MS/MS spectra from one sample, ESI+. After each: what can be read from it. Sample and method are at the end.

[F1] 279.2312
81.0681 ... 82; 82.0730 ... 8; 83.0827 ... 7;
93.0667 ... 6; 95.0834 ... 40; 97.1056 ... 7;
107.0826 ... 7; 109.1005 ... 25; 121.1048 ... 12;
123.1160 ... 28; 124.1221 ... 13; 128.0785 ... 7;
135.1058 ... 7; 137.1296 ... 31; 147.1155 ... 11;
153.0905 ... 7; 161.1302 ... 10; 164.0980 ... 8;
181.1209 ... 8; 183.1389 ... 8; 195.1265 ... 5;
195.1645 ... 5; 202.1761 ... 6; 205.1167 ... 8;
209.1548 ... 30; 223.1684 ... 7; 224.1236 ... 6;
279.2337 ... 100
Small ions: 123.1160 C9H15+, 109.1005 C8H13+. RT 5.7 min.

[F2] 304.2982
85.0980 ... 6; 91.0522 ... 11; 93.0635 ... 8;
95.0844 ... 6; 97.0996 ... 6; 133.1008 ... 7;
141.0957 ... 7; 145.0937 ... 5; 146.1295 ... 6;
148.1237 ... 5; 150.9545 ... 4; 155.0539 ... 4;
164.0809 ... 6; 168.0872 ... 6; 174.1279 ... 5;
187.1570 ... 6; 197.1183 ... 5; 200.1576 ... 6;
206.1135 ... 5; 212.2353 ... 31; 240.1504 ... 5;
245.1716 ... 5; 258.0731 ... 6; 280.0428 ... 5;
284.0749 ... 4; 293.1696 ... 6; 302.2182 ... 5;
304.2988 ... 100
Best ion formula, uncertain: C21H38N+. This scan alone may not settle the call. RT 5.7 min.

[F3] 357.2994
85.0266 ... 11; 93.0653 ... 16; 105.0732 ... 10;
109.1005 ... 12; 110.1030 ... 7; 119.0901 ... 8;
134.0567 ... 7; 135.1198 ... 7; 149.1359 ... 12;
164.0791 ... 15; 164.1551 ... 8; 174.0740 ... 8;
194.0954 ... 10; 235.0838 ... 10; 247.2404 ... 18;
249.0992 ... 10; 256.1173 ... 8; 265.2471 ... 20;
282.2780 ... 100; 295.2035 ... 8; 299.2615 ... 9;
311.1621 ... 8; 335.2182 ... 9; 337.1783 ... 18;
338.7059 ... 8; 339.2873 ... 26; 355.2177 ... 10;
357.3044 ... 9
Best ion formula, uncertain: C21H41O4+. RT 5.8 min.

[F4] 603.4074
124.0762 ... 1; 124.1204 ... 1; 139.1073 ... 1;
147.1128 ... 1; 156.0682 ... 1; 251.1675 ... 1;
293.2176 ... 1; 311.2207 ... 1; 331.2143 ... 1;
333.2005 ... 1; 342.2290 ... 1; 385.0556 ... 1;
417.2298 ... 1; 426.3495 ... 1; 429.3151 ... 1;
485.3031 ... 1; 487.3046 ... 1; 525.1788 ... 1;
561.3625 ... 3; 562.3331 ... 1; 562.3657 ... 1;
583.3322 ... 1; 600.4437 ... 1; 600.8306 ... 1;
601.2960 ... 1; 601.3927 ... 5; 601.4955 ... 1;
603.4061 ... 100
Best ion formula, uncertain: C30H60NaO10+. This ion alone may not settle the call. RT 5.8 min.

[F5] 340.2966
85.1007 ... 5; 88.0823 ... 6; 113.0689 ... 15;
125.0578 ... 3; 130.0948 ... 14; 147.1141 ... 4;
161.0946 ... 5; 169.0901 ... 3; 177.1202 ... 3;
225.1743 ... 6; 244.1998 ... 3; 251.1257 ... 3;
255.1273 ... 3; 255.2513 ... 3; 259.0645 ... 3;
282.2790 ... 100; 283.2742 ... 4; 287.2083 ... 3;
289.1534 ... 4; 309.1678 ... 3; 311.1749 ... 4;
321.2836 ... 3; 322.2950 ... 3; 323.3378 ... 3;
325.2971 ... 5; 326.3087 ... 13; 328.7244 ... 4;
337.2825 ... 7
Best ion formula, uncertain: C19H38N3O2+. This scan alone may not settle the call. Confidence 0.79. RT 5.8 min.
Peak formulas, by exact mass: 85.1007 = C6H13+; 282.2790 = C18H36NO+; 283.2742 = C17H35N2O+

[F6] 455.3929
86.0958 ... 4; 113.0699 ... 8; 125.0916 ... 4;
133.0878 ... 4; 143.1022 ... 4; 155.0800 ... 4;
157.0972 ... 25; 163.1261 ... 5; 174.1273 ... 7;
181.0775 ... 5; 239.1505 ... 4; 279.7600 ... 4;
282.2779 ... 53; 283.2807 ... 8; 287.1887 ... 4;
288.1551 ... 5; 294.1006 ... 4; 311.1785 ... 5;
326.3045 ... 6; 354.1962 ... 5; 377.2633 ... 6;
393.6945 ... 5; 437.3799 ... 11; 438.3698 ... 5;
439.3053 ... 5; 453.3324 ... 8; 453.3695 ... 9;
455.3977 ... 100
Small ions: 174.1273 C12H16N+, 157.0972 C7H13N2O2+, 86.0958 C5H12N+. RT 5.6 min.

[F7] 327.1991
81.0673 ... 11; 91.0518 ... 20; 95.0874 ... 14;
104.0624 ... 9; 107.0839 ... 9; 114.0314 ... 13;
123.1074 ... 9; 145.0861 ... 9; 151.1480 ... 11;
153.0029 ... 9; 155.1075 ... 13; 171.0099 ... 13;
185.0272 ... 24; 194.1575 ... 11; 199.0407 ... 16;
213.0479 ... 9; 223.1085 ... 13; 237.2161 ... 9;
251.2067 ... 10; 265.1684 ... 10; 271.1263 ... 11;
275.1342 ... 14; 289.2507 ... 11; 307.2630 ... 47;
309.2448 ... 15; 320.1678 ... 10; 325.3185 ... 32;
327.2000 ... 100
Best ion formula, uncertain: C18H31O3S+. This scan alone may not settle the call. RT 5.7 min.

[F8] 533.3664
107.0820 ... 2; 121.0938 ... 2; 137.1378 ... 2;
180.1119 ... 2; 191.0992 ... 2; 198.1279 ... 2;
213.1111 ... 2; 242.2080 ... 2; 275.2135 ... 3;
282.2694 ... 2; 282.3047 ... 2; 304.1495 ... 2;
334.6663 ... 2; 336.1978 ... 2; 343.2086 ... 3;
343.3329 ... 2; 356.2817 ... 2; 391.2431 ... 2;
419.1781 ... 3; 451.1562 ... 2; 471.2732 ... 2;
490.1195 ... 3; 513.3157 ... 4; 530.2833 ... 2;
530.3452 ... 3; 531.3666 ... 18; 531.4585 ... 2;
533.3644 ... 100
Best ion formula, uncertain: C26H54NaO9+. This ion alone may not settle the call. RT 5.7 min.

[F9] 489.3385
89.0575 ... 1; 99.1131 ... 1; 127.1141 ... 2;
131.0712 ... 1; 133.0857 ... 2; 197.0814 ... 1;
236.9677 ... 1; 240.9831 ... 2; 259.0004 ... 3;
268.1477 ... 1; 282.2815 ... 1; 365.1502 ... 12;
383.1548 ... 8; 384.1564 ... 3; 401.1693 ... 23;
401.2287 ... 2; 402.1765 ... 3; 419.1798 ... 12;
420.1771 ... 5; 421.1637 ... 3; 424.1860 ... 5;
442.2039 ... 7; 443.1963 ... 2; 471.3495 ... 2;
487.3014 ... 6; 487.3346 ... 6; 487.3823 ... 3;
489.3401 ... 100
Best ion formula, uncertain: C24H50NaO8+. This ion alone may not settle the call. RT 5.7 min.

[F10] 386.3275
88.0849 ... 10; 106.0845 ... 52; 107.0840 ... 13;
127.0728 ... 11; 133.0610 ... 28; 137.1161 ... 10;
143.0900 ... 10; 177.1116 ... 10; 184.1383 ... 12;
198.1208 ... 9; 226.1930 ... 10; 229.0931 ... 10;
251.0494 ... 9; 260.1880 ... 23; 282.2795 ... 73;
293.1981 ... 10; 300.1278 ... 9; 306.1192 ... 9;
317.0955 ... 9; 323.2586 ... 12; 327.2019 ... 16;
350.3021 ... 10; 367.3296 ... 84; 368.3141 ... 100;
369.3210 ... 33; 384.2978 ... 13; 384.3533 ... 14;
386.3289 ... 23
Best ion formula, uncertain: C22H44NO4+. RT 5.7 min.

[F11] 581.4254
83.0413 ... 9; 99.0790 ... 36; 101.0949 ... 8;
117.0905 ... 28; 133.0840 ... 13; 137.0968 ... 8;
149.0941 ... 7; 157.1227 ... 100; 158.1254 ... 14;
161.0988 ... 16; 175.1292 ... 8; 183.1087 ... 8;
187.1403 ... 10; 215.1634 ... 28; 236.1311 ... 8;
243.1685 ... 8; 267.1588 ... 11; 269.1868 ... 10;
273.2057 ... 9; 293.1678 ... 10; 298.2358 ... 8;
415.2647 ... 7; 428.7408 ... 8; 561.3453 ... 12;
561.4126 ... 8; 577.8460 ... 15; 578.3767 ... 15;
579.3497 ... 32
Best ion formula, uncertain: C30H61O10+. Confidence 0.86. RT 5.8 min.
Peak formulas, by exact mass: 117.0905 = C6H13O2+; 137.0968 = C9H13O+; 157.1227 = C9H17O2+; 215.1634 = C12H23O3+; 267.1588 = C15H23O4+; 273.2057 = C15H29O4+

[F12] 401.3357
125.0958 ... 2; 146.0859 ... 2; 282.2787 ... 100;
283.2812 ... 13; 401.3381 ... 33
Ion C22H45N2O4+, likely [M+H]+ of C22H44N2O4; structure open. This scan alone may not settle the call. Confidence 0.73. RT 5.8 min.
Peak formulas, by exact mass: 282.2787 = C18H36NO+; 401.3381 = C22H45N2O4+ (precursor)
Possible structures for C22H44N2O4 [M+H]+ (probability): CCCCCCCCCCCCCCCC(=O)NCCN(CCO)CC(=O)O 0.38; something else 0.62

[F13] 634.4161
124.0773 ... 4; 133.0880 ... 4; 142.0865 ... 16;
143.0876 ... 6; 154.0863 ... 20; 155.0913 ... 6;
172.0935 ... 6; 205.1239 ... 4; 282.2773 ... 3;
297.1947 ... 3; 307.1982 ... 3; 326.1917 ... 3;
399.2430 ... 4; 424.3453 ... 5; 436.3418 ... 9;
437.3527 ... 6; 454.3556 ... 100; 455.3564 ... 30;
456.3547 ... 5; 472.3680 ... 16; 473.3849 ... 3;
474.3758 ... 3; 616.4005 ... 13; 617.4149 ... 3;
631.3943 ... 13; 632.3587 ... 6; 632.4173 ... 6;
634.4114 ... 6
Small ions: 154.0863 C8H12NO2+, 142.0865 C7H12NO2+. RT 5.8 min.

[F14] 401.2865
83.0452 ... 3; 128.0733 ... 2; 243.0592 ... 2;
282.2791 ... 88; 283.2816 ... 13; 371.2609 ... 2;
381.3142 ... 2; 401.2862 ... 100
Composition C20H42NaO6+; not identified further. This ion alone may not settle the call. RT 5.7 min.

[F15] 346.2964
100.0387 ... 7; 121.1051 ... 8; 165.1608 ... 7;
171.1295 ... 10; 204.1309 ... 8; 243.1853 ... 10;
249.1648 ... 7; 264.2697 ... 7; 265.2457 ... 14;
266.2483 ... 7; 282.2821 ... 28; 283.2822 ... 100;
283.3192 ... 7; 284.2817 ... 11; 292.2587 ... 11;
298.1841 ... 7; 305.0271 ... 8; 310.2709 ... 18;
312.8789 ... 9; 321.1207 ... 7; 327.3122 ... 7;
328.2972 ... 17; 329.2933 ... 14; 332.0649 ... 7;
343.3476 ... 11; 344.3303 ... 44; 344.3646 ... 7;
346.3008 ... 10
Composition C19H40NO4+; not identified further. This scan alone may not settle the call. RT 5.8 min.

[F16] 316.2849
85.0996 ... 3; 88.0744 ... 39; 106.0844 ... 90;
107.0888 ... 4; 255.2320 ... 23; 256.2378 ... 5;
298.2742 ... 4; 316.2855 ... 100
Composition C18H38NO3+; not identified further. This scan alone may not settle the call. RT 5.8 min.

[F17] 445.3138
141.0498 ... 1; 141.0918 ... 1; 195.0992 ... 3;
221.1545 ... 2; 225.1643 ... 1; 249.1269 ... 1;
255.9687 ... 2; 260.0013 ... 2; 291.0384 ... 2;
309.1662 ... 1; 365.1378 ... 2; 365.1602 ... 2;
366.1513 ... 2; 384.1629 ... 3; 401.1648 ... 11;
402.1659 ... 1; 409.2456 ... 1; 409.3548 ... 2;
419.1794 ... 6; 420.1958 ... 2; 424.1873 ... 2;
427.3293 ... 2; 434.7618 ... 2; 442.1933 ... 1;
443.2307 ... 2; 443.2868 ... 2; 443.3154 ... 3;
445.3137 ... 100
Composition C22H46NaO7+; not identified further. This ion alone may not settle the call. RT 5.7 min.

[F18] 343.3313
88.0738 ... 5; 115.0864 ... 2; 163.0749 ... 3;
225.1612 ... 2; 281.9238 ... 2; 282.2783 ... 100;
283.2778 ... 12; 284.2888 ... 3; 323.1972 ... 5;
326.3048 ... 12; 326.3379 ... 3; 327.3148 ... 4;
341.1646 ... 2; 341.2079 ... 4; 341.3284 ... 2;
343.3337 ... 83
Losses from the precursor: NH3 to 326.3048. Tentative formulas, best first: C20H43N2O2+, score 0.80. Top candidate: [M+H]+ of C20H42N2O2. Under C20H43N2O2+: fragments: 326.3048 C20H40NO2+, 282.2783 C18H36NO+. RT 5.6 min.

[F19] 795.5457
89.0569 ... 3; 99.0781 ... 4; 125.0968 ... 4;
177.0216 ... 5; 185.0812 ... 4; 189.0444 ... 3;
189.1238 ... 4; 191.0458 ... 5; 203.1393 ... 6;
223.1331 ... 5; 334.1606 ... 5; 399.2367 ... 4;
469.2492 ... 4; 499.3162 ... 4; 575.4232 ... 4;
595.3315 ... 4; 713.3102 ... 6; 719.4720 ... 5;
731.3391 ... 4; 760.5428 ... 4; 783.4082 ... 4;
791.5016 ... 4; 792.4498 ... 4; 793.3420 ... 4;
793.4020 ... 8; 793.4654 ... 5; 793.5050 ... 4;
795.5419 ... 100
Best ion formula, uncertain: C39H80NaO14+. This ion alone may not settle the call. RT 5.6 min.
